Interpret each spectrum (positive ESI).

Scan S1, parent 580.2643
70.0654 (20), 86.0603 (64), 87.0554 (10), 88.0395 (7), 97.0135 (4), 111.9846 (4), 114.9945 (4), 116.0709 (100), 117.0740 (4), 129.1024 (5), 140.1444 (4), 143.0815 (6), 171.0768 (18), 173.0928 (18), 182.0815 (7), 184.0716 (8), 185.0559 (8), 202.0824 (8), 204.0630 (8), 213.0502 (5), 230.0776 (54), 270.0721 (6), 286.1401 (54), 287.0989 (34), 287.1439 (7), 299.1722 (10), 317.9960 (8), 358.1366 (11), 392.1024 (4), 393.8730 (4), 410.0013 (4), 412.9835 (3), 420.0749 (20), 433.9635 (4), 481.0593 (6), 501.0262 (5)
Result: Small ions: 173.0928 C7H13N2O3+, 171.0768 C7H11N2O3+, 143.0815 C6H11N2O2+, 129.1024 C6H13N2O+, 116.0709 C5H10NO2+, 88.0395 C3H6NO2+, 87.0554 C3H7N2O+, 86.0603 C4H8NO+, 70.0654 C4H8N+. CE 30.

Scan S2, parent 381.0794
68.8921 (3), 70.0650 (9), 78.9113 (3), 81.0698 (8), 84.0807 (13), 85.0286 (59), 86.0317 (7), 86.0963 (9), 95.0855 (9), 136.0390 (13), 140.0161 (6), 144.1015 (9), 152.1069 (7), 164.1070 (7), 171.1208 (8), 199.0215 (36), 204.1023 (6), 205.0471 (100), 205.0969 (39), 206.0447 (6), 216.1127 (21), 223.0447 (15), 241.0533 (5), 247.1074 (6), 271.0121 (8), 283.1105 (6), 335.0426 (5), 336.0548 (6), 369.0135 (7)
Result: Precursor loses C6H8O6 to 205.0471. Small ions: 164.1070 C10H14NO+, 152.1069 C9H14NO+, 95.0855 C7H11+, 86.0963 C5H12N+, 85.0286 C4H5O2+, 84.0807 C5H10N+, 81.0698 C6H9+, 70.0650 C4H8N+. CE 40.

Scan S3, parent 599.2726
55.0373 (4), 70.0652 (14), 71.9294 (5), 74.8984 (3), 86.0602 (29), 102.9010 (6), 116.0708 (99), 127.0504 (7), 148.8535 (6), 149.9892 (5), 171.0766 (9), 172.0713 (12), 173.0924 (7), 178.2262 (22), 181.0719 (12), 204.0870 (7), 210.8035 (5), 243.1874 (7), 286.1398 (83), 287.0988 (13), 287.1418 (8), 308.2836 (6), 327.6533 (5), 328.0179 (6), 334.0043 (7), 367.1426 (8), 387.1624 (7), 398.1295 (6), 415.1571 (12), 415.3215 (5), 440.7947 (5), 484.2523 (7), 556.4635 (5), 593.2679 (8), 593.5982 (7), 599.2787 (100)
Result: Small ions: 173.0924 C7H13N2O3+, 171.0766 C7H11N2O3+, 127.0504 C5H7N2O2+, 116.0708 C5H10NO2+, 86.0602 C4H8NO+, 70.0652 C4H8N+. CE 20.

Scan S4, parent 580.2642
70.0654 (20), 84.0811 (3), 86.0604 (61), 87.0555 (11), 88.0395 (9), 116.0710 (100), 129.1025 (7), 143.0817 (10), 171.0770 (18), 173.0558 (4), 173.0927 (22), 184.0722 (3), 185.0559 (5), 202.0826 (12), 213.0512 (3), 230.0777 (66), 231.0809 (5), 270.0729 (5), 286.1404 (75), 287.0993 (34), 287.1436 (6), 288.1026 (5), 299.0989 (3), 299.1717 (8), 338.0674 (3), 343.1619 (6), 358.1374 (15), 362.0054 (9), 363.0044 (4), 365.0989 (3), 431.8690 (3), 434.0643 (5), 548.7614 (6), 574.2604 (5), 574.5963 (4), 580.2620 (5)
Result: Small ions: 173.0927 C7H13N2O3+, 171.0770 C7H11N2O3+, 143.0817 C6H11N2O2+, 129.1025 C6H13N2O+, 116.0710 C5H10NO2+, 88.0395 C3H6NO2+, 87.0555 C3H7N2O+, 86.0604 C4H8NO+, 70.0654 C4H8N+. CE 25.

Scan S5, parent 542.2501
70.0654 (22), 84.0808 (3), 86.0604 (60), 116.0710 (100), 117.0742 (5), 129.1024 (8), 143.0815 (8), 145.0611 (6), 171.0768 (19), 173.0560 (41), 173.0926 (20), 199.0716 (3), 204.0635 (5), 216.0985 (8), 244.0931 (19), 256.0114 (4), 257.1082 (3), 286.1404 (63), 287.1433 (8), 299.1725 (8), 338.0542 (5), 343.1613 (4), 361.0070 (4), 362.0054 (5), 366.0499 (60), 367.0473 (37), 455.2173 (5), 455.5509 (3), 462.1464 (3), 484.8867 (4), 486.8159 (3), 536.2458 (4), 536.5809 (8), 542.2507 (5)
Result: Tentative formulas, best first: C28H36N3O8+ (76% of fragment height). Small ions: 173.0926 C7H13N2O3+, 173.0560 C6H9N2O4+, 171.0768 C7H11N2O3+, 145.0611 C5H9N2O3+, 143.0815 C6H11N2O2+, 129.1024 C6H13N2O+, 116.0710 C5H10NO2+, 86.0604 C4H8NO+, 70.0654 C4H8N+. CE 25.

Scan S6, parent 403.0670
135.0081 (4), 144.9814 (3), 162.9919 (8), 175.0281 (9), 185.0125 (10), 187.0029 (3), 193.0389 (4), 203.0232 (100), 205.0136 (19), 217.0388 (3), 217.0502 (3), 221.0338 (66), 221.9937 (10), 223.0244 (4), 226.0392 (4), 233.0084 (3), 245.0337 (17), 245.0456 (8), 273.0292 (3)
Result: Reads as metal adduct ion. CE 40.

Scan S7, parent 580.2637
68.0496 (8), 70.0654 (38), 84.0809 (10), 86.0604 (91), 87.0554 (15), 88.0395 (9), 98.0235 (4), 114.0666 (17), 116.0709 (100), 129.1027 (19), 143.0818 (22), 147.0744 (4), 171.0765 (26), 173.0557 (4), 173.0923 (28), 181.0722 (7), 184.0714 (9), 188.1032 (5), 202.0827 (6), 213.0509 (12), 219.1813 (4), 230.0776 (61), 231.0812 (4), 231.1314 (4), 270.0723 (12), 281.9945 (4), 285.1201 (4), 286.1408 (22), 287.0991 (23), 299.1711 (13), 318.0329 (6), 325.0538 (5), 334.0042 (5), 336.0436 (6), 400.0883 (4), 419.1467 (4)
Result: Tentative formulas, best first: C29H39N3NaO8+ (92% of fragment height). Small ions: 173.0923 C7H13N2O3+, 171.0765 C7H11N2O3+, 143.0818 C6H11N2O2+, 129.1027 C6H13N2O+, 116.0709 C5H10NO2+, 114.0666 C4H8N3O+, 88.0395 C3H6NO2+, 87.0554 C3H7N2O+, 86.0604 C4H8NO+, 84.0809 C5H10N+, 70.0654 C4H8N+, 68.0496 C4H6N+. CE 40.

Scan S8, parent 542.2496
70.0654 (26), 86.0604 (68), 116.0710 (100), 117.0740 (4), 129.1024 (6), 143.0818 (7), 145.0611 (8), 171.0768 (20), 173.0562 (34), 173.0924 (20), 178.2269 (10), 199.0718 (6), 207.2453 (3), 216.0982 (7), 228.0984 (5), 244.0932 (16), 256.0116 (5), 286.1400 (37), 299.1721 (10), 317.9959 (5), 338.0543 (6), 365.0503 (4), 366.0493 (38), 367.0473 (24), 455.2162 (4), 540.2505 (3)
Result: Small ions: 173.0924 C7H13N2O3+, 173.0562 C6H9N2O4+, 171.0768 C7H11N2O3+, 145.0611 C5H9N2O3+, 143.0818 C6H11N2O2+, 129.1024 C6H13N2O+, 116.0710 C5H10NO2+, 86.0604 C4H8NO+, 70.0654 C4H8N+. CE 30.

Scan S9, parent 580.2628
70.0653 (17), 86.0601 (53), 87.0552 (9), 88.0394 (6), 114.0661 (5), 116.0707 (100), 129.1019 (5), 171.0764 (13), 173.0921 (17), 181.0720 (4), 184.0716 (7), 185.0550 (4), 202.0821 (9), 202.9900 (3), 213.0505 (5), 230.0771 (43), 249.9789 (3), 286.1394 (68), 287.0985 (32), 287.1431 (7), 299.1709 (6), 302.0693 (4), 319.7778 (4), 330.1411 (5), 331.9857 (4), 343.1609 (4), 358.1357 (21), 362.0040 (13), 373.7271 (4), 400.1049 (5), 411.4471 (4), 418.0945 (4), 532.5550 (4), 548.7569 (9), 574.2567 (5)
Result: Small ions: 173.0921 C7H13N2O3+, 171.0764 C7H11N2O3+, 116.0707 C5H10NO2+, 114.0661 C4H8N3O+, 88.0394 C3H6NO2+, 87.0552 C3H7N2O+, 86.0601 C4H8NO+, 70.0653 C4H8N+. CE 25.

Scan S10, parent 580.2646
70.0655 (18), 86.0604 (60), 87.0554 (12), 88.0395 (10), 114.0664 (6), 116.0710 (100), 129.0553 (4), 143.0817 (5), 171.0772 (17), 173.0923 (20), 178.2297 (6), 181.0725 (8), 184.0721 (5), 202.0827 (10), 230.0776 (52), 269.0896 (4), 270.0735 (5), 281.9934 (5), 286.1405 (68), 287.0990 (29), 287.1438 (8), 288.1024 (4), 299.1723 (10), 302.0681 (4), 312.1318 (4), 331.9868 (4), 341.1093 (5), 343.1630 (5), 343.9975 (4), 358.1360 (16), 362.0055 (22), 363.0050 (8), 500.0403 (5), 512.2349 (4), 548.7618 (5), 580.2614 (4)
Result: Small ions: 173.0923 C7H13N2O3+, 171.0772 C7H11N2O3+, 143.0817 C6H11N2O2+, 116.0710 C5H10NO2+, 114.0664 C4H8N3O+, 88.0395 C3H6NO2+, 87.0554 C3H7N2O+, 86.0604 C4H8NO+, 70.0655 C4H8N+. CE 25.

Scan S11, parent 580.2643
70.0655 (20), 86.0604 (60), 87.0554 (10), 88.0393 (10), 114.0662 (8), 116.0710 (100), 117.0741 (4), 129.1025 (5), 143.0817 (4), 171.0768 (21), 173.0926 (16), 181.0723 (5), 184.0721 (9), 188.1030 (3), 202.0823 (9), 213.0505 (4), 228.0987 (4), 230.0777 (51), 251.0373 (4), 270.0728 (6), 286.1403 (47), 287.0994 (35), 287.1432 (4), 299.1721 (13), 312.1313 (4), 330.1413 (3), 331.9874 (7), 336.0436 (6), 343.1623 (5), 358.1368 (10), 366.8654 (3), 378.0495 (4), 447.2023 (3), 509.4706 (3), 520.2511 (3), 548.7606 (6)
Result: Small ions: 173.0926 C7H13N2O3+, 171.0768 C7H11N2O3+, 116.0710 C5H10NO2+, 114.0662 C4H8N3O+, 88.0393 C3H6NO2+, 87.0554 C3H7N2O+, 86.0604 C4H8NO+, 70.0655 C4H8N+. CE 30.

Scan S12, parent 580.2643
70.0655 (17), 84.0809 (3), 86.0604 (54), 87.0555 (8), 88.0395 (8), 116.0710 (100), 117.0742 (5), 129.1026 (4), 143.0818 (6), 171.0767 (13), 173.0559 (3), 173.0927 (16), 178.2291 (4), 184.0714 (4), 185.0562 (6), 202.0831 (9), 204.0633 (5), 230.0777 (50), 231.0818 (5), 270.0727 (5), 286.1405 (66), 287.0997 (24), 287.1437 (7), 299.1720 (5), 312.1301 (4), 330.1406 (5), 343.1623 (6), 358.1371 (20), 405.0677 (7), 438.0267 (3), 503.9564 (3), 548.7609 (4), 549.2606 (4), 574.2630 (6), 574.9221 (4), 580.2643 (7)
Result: Small ions: 173.0927 C7H13N2O3+, 171.0767 C7H11N2O3+, 143.0818 C6H11N2O2+, 116.0710 C5H10NO2+, 88.0395 C3H6NO2+, 87.0555 C3H7N2O+, 86.0604 C4H8NO+, 70.0655 C4H8N+. CE 25.

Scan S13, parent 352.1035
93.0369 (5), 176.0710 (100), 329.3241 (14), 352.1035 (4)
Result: Ion C16H18NO8+, likely [M+H]+ of C16H17NO8; structure open. This scan alone may not settle the call. CE 20.
Assigned peaks: 352.1035 precursor; 176.0710 C10H10NO2+

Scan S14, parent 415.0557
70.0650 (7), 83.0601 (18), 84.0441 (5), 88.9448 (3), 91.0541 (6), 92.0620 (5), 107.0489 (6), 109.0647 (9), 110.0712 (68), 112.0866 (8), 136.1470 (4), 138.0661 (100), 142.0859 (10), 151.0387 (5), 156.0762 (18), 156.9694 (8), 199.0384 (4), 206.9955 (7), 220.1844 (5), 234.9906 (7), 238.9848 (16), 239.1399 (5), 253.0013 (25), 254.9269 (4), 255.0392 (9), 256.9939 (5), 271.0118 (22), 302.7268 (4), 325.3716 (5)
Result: Tentative formulas, best first: C17H12ClN6O5+ (80% of fragment height). Small ions: 138.0661 C6H8N3O+, 110.0712 C5H8N3+, 109.0647 C7H9O+, 107.0489 C7H7O+, 91.0541 C7H7+, 83.0601 C4H7N2+, 70.0650 C4H8N+. CE 50.

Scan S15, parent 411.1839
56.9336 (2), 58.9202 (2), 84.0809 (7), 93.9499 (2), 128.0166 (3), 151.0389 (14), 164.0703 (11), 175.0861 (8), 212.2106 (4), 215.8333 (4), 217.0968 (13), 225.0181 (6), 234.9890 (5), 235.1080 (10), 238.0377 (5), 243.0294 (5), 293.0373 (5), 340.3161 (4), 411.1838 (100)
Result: Small ions: 151.0389 C8H7O3+, 84.0809 C5H10N+. CE 50.

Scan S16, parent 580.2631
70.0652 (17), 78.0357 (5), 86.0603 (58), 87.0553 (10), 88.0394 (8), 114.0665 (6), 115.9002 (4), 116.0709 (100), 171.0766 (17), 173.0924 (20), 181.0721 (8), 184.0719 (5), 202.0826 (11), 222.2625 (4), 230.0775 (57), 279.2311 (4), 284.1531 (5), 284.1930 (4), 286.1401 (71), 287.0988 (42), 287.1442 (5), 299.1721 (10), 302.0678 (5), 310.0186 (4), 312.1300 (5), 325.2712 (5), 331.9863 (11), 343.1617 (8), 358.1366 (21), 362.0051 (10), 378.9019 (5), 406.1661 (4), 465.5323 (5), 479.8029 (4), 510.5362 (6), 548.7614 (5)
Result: Small ions: 173.0924 C7H13N2O3+, 171.0766 C7H11N2O3+, 116.0709 C5H10NO2+, 114.0665 C4H8N3O+, 88.0394 C3H6NO2+, 87.0553 C3H7N2O+, 86.0603 C4H8NO+, 70.0652 C4H8N+. CE 25.

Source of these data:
Study organism: Homo sapiens
Dataset: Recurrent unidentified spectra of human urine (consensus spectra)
